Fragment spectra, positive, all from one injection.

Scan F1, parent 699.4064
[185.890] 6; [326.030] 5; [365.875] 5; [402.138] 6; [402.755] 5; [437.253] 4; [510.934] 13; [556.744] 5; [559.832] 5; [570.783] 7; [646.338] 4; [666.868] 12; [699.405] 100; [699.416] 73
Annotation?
Composition C35H64KO11+; not identified further. This ion alone may not settle the call. Retention 546 s. Energy setting: 15.

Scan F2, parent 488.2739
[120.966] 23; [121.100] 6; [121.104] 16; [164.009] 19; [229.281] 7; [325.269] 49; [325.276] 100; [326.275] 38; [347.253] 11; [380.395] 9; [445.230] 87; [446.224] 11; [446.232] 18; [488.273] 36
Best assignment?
Probably LPE 17:1, C22H44NO7P, as [M+Na]+. Estimated probability 0.75. Retention 509 s. Energy setting: 15.
Fragment ions: 164.009 = C2H8NNaO4P+; 325.269 = C18H38NaO3+ (C4H6NO4P lost); 325.276 = C20H37O3+ (C2H7NNaO4P lost); 445.230 = C20H39NaO7P+ (C2H5N lost); 488.273 = C22H44NNaO7P+ (precursor)

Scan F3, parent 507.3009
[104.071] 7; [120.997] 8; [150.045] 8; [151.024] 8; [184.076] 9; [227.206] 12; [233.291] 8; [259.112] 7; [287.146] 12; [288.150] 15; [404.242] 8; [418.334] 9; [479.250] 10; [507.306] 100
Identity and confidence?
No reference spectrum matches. No confident formula. Fragments with one fitting formula: 104.071 C4H10NO2+. Retention 542 s. Energy setting: 15.

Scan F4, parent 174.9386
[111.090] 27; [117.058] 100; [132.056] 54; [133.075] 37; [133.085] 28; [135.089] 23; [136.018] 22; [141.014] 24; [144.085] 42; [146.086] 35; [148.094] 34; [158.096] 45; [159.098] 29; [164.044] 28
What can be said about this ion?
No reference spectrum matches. No confident formula. The spectrum may be mixed. Retention 781 s. Energy setting: 15.

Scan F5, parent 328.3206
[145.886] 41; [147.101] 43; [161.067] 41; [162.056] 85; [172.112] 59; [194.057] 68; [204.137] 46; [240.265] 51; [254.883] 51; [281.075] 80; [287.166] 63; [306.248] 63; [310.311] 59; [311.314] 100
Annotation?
Best ion formula, uncertain: C20H42NO2+. This scan alone may not settle the call. Much of the strong signal is not assigned to this ion. Retention 602 s. Energy setting: 15.

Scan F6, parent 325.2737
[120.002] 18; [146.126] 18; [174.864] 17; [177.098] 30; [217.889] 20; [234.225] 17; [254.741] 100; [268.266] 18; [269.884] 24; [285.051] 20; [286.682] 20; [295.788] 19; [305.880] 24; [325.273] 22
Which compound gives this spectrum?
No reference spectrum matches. No confident formula. Retention 508 s. Energy setting: 15.

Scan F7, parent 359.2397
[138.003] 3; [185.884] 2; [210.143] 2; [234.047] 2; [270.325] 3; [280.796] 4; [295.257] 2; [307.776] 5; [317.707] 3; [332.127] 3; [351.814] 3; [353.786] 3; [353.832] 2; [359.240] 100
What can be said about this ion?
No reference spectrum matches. No confident formula. Retention 492 s. Energy setting: 15.

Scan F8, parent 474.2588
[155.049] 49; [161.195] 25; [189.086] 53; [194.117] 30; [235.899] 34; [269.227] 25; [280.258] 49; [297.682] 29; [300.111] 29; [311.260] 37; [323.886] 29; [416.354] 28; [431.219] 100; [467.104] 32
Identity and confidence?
Composition C21H42NNaO7P+; not identified further. This ion alone may not settle the call. Much of the strong signal is not assigned to this ion. Retention 496 s. Energy setting: 15.

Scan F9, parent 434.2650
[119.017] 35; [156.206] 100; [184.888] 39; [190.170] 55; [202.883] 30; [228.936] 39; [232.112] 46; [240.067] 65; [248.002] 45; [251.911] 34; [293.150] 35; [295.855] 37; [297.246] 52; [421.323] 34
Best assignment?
Best ion formula, uncertain: C21H41NO6P+. This ion alone may not settle the call. Much of the strong signal is not assigned to this ion. Retention 497 s. Energy setting: 15.

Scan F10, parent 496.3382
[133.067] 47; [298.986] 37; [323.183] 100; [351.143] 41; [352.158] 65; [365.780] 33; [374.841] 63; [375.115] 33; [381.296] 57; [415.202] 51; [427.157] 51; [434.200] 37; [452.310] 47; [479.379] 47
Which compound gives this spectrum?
Composition C24H51NO7P+; not identified further. This scan alone may not settle the call. Much of the strong signal is not assigned to this ion. Retention 526 s. Energy setting: 15.

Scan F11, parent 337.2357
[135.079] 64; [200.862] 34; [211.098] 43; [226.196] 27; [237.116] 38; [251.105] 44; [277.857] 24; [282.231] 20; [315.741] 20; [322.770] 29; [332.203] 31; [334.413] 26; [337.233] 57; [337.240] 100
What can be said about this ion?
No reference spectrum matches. No confident formula. The spectrum may be mixed. Retention 482 s. Energy setting: 15.

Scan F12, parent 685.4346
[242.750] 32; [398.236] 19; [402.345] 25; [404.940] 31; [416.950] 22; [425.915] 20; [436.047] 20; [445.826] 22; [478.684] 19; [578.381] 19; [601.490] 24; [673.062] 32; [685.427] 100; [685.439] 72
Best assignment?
Best ion formula, uncertain: C42H63NaO4P+. This ion alone may not settle the call. Much of the strong signal is not assigned to this ion. Retention 694 s. Energy setting: 15.

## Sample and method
Instrument: Waters SYNAPT G2-S
